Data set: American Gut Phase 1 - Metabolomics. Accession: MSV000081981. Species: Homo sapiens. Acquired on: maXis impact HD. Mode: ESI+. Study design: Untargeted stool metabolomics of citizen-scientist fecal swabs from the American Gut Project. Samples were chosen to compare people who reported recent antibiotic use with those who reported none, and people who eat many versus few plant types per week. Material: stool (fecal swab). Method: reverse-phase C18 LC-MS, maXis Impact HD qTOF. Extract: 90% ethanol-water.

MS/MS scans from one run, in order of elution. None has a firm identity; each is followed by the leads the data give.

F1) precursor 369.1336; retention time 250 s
strong (>30%): 177.0541 [C10H9O3+ (C11H12O3 lost)]
medium (5-30%): 369.1347 178.0603 145.0278 [C9H5O2+] 117.0320
weak (<5%): 367.1319 352.2479 348.0105 327.1862 326.1011 325.2389 313.1768 307.1931 301.1489 285.1217 269.1588 259.1549 253.0854 247.9073 242.0954 220.0869 219.0727 199.0742 193.0624 193.0392 176.9829 175.0716 161.0584 157.0659 151.0412 145.0921 137.0611 134.0356 117.0701 115.0535 109.9664
Annotation: [M+H]+ of C21H20O6; a weak lead is curcumin, COc1cc(C=CC(=O)CC(=O)C=Cc2ccc(O)c(OC)c2)ccc1O or something close to it. A better scan would help confirm this.

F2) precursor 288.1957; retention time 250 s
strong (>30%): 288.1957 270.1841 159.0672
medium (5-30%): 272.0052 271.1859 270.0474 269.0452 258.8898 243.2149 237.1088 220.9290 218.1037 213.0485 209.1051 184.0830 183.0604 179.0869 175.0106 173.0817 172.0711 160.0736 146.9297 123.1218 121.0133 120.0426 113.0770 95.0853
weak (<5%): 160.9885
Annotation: Composition C18H26NO2+; not identified further.

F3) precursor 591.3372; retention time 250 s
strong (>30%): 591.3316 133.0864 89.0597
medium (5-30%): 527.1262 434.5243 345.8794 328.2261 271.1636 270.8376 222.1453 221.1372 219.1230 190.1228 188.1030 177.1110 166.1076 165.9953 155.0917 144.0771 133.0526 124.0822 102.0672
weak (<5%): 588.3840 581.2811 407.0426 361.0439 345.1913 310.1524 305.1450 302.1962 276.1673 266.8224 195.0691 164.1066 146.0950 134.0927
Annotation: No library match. No formula scored well. Fragments with one fitting formula: 166.1076 C6H16NO4+, 164.1066 C10H14NO+, 144.0771 C5H10N3O2+, 133.0864 C6H13O3+, 89.0597 C4H9O2+.

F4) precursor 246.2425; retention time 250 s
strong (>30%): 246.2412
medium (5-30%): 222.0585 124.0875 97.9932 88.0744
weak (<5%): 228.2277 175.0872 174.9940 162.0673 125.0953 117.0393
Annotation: Composition C14H32NO2+; not identified further. A better scan would help confirm this.

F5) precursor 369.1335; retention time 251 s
strong (>30%): 177.0542 [C10H9O3+ (C11H12O3 lost)]
medium (5-30%): 367.1333 178.0575 145.0279 [C9H5O2+] 117.0335 [C8H5O+]
weak (<5%): 358.0138 354.1297 353.1842 343.2521 343.1353 338.7302 333.1721 332.3767 322.2001 319.3327 311.2263 293.1064 289.1553 285.1051 247.9321 225.0964 219.0616 212.2710 203.0670 188.1358 183.0880 179.0576 178.0269 175.1124 165.0908 161.0595 155.1079 149.0900 149.0596 146.0326 137.0589
Annotation: [M+H]+ of C21H20O6; a weak lead is curcumin, COc1cc(C=CC(=O)CC(=O)C=Cc2ccc(O)c(OC)c2)ccc1O or something close to it. A better scan would help confirm this.

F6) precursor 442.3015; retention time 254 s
strong (>30%): 143.1066 [C8H15O2+]
medium (5-30%): 428.3163 427.1696 425.2730 [C20H41O9+ (NH3 lost)] 424.1522 397.1997 323.2408 228.1212 210.9994 203.0936 177.0944 144.1100
weak (<5%): 422.1728 405.2517 399.7537 393.9999 371.2292 369.2565 342.0847 338.0929 337.2022 337.1031 328.9402 319.1021 307.1568 295.2318 293.8824 293.1859 220.1423 215.1797 [C16H23+] 184.9494 163.0667 158.9946 158.1040 143.0779 116.0724
Annotation: [M+NH4]+ of C20H40O9; best candidate, uncertain: CCCCCC(=O)OCCOCCOCCOCCOCCOCCOCCO. A better scan would help confirm this.
Candidates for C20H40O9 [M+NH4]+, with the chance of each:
- CCCCCC(=O)OCCOCCOCCOCCOCCOCCOCCO, p=0.70
- none of these, p=0.30

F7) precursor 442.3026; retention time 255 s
strong (>30%): 143.1069 [C8H15O2+]
medium (5-30%): 442.2986 [C20H44NO9+ (precursor)] 426.2728 425.2753 [C20H41O9+ (NH3 lost)] 406.9291 380.2672 328.2081 295.2272 [C18H31O3+ (C2H13NO6 lost)] 263.1814 261.1896 249.1671 144.1103 133.0883 117.0601 89.0578 84.0781
weak (<5%): 440.3005 428.3030 419.2086 419.1841 370.2552 315.1634 304.1642 258.1274 255.2089 241.1681 233.1354 231.1313 223.1503 211.1076 208.0601 173.0797 143.0004 131.0510 103.0381 [C4H7O3+] 88.0491
Annotation: [M+NH4]+ of C20H40O9; best candidate, uncertain: CCCCCC(=O)OCCOCCOCCOCCOCCOCCOCCO. A better scan would help confirm this.
Candidates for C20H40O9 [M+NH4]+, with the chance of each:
- CCCCCC(=O)OCCOCCOCCOCCOCCOCCOCCO, p=0.52
- none of these, p=0.48

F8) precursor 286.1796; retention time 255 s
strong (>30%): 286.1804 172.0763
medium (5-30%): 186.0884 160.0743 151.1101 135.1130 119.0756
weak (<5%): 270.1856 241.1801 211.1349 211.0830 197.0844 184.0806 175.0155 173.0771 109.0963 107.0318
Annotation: Ion formula probably C18H24NO2+. A better scan would help confirm this.

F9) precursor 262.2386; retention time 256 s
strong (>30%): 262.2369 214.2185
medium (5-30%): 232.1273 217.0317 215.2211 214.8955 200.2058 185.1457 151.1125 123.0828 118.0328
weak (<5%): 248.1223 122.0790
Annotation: Ion formula probably C14H32NO3+. A better scan would help confirm this.

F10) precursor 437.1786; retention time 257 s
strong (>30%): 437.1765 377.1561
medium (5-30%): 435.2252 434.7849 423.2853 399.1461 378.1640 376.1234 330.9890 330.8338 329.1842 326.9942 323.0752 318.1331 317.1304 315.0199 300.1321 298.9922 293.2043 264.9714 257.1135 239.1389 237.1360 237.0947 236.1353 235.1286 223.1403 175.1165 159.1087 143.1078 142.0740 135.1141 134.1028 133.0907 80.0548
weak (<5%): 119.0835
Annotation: Composition C20H30NaO9+; not identified further. A better scan would help confirm this.

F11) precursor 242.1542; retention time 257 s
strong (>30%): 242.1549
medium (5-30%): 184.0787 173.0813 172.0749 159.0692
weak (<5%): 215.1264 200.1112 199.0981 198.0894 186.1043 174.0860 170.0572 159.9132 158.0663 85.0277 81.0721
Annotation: Composition C16H20NO+; not identified further.

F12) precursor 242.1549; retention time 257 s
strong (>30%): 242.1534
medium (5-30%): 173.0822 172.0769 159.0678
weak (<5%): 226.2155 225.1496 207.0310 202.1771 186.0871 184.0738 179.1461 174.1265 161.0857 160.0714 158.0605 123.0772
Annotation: Composition C16H20NO+; not identified further. A better scan would help confirm this.

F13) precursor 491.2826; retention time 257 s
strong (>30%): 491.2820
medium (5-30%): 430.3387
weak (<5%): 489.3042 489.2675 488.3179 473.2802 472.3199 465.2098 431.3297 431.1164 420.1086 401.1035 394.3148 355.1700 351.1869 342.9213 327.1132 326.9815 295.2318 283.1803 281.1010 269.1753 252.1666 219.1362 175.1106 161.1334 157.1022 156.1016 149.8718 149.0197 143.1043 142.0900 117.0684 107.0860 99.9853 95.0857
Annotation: Composition C22H44NaO10+; not identified further. This ion alone may not settle the call.

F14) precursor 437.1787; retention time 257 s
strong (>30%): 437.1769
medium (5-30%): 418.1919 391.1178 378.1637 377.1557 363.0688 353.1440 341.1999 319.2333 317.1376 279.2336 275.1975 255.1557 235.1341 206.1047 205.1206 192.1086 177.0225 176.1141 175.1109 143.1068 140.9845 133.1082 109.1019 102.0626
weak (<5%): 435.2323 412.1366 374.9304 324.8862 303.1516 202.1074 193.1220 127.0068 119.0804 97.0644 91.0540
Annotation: Ion formula probably C20H30NaO9+.

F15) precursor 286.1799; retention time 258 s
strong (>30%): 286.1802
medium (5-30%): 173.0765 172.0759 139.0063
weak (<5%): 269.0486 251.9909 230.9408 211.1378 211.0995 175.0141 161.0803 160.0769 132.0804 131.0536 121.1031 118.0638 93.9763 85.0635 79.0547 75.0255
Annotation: Ion formula probably C18H24NO2+. This ion alone may not settle the call.
